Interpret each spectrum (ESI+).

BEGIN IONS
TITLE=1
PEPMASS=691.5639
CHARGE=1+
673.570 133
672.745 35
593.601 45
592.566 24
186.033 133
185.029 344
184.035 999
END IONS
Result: Reads as inorganic or metal-containing ion. A better scan would help confirm this. RT = 1028 s

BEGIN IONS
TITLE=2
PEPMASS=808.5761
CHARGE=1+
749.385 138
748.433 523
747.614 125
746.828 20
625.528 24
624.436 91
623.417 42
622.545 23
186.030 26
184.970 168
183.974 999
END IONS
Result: Ion formula probably C46H81NO8P+. The selected precursor is its M+2 isotope peak. RT = 1056 s

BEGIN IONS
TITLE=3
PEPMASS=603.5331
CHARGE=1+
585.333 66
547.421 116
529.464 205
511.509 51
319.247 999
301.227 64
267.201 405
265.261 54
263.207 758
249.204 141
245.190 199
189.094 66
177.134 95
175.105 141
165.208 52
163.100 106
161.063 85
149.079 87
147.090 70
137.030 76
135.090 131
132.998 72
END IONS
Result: Fragments: 511.509 C33H67O3+, 245.190 C17H25O+. Ion formula probably C39H71O4+. Much of the strong signal is not assigned to this ion. RT = 1040 s

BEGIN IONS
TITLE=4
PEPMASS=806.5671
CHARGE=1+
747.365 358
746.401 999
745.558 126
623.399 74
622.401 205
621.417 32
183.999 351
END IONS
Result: Ion formula probably C46H81NO8P+. A better scan would help confirm this. Much of the strong signal is not assigned to this ion. RT = 1055 s

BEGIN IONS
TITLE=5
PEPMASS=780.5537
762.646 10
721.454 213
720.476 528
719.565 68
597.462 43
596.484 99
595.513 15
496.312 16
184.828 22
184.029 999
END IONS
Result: Peaks explained: 597.462 C35H66O5P+, 596.484 C42H62NO+. Ion formula probably C44H79NO8P+. RT = 1057 s

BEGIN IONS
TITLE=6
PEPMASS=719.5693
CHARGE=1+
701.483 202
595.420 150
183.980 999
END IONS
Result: Likely formula C39H79N2O7P ([M+H]+, ion C39H80N2O7P+). A better scan would help confirm this. RT = 1047 s

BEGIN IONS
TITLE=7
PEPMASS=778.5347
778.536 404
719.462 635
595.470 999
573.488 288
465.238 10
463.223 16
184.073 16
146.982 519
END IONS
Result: Losses from the precursor: C3H9N to 719.462. Peaks explained: 719.462 C39H69NaO8P+, 573.488 C37H65O4+, 146.982 C2H5NaO4P+. Ion formula probably C42H78NNaO8P+. Likely class: Glycerophospholipids. RT = 1048 s

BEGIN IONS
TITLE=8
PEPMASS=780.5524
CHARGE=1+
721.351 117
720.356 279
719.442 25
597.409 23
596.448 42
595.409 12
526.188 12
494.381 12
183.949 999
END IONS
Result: Ion formula probably C44H79NO8P+. A better scan would help confirm this. Much of the strong signal is not assigned to this ion. RT = 1027 s

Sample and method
Organism or sample type: Homo sapiens
Mass spectrometer: LTQ Velos ETD
Material: blood plasma
Clinical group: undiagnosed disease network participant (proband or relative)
Method: LC-MS/MS lipidomics positive mode
Dataset: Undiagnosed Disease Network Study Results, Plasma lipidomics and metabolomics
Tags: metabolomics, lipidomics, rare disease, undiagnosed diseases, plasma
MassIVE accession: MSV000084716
